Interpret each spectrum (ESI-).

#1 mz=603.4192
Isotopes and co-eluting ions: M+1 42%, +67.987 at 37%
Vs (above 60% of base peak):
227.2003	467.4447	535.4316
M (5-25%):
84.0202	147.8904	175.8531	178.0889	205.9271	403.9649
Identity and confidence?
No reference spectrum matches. Ranked ion formulas (unconfirmed): C31H59N2O9- 0.10. Retention 6.2 min. CE 35.

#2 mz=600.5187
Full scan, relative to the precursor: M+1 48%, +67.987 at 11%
Vs (above 60% of base peak):
554.5129 [C34H68NO4- (loss of CH2O2)]
M (5-25%):
225.2215 [C15H29O-]	554.3237
W (below 5%):
122.0919	167.9311	207.0204	239.2375	253.2154	278.2449	306.6888	464.2723	480.2945	554.3697	597.9968
What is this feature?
Ion formula probably C35H70NO6-. Another ion of the same compound would help confirm this. (p = 0.76). Retention 7.7 min. CE 35.

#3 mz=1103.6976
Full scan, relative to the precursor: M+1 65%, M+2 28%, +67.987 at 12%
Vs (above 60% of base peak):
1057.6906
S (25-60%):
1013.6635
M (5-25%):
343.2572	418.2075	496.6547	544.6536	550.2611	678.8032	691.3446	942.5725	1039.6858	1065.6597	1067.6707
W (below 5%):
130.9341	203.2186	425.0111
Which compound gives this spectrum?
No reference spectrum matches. Formula: undetermined. Neutral losses: 2 H2O to 1067.6707, CH2O2 to 1057.6906. Retention 5.0 min. CE 35.

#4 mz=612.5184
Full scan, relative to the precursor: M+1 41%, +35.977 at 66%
Vs (above 60% of base peak):
566.5129 [C35H68NO4- (loss of CH2O2)]
M (5-25%):
197.1900 [C13H25O-]	480.2957
W (below 5%):
112.9850	119.9077	174.9434	223.9348	339.8911	349.9268	386.9213	566.3798
What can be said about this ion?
Ion formula C36H70NO6-; adduct and structure open. This scan alone may not settle the call. (p = 0.97). Retention 7.0 min. CE 35.

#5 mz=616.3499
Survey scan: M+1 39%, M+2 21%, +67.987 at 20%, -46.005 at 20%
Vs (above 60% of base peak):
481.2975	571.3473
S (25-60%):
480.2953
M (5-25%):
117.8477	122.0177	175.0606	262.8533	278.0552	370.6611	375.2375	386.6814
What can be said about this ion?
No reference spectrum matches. Ranked ion formulas (unconfirmed): C31H54NO9S- 0.24; C34H50NO9- 0.22. Retention 9.2 min. CE 35.

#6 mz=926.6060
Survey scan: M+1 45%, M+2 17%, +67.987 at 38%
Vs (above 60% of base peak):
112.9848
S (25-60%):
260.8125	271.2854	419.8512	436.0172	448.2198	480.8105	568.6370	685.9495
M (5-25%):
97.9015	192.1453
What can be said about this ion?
Ion formula C48H90NNaO12P-; adduct and structure open. Another ion of the same compound would help confirm this. Retention 8.6 min. CE 35.

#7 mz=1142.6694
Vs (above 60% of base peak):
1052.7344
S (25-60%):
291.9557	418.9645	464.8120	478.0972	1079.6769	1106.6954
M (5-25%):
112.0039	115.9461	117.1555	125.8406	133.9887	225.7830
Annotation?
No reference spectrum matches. Formula: undetermined. Neutral losses: HCl to 1106.6954. The spectrum may be mixed. Retention 5.3 min. CE 35.

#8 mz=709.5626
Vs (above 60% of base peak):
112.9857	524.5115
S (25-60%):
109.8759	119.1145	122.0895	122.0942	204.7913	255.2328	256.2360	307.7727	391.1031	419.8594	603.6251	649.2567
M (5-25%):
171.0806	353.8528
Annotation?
Ion formula probably C42H77O8-. Another ion of the same compound would help confirm this. Much of the strong signal is not assigned to this ion. The spectrum may be mixed. Retention 8.2 min. CE 35.

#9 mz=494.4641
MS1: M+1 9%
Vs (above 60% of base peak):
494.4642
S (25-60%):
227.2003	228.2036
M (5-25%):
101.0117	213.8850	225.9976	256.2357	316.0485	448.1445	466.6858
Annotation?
Ion formula probably C32H61O3-. The selected precursor is its M+1 isotope peak. Retention 6.3 min. CE 35.

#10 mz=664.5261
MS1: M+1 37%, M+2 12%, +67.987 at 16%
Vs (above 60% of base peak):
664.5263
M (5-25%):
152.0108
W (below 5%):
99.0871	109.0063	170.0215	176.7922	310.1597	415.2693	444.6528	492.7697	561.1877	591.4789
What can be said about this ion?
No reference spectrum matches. Ranked ion formulas (unconfirmed): C36H75NO7P- 0.58. If C36H75NO7P-: fragment formulas: 591.4789 C33H68O6P-, 170.0215 C3H9NO5P-, 152.0108 C3H7NO4P-, 109.0063 C2H6O3P-. Retention 7.5 min. CE 35.

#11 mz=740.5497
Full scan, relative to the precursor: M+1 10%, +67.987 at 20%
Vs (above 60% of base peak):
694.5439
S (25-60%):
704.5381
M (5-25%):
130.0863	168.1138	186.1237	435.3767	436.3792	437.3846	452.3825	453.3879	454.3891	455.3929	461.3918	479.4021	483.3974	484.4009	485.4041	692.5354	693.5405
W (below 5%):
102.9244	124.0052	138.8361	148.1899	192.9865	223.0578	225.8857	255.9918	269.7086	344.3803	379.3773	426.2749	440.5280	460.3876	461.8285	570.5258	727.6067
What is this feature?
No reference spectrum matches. Ranked ion formulas (unconfirmed): C42H80NO5P2- 0.19. Neutral losses: CH2O2 to 694.5439. Retention 4.3 min. CE 35.

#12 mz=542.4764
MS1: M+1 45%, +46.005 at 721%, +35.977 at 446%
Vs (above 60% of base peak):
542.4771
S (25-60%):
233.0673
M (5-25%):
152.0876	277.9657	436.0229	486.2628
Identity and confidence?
Ion formula C32H64NO5-; adduct and structure open. Another ion of the same compound would help confirm this. Retention 5.7 min. CE 35.

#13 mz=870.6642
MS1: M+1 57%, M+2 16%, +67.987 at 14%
Vs (above 60% of base peak):
824.6589 [C48H90NO9- (loss of CH2O2)]
M (5-25%):
522.1160	644.5954 [C42H78NO3-]
W (below 5%):
128.9274	154.9090	159.9848	187.0206	204.9736
What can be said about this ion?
Ion formula probably C49H92NO11-. (p = 0.75). Retention 9.0 min. CE 35.

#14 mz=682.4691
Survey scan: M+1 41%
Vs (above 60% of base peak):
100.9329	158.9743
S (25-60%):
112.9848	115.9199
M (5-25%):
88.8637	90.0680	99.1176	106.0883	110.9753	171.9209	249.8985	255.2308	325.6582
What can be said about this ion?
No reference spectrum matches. Formula: undetermined. Retention 7.3 min. CE 35.

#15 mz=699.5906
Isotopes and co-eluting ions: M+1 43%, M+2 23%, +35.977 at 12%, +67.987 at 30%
Vs (above 60% of base peak):
699.5953 [C45H79O5- (precursor)]
M (5-25%):
93.0018	133.0921	202.1553	253.2176 [C16H29O2-]	314.7614	354.9496	399.3794 [C25H51O3-]	615.5374 [C40H71O4- (loss of C5H8O)]
What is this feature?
Ion formula probably C45H79O5-. Retention 8.5 min. CE 35.

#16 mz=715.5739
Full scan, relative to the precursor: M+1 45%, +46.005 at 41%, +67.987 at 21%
Vs (above 60% of base peak):
715.5782 [C40H80N2O6P- (precursor)]
S (25-60%):
140.0120 [C2H7NO4P-]
M (5-25%):
95.0882	305.2266	344.3857	575.9853	611.9060
Best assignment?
Ion formula probably C40H80N2O6P-. (p = 0.65). Retention 8.4 min. CE 35.

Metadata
Organism or sample type: Homo sapiens
Acquired on: Obitrap ID-X Tribrid
Clinical group: deceased body donor
Time: 219 days post-mortem
Material: tibial bone
Method: HILIC, negative ESI, metabolomics
Decomposition stage: Skeletonised
Project: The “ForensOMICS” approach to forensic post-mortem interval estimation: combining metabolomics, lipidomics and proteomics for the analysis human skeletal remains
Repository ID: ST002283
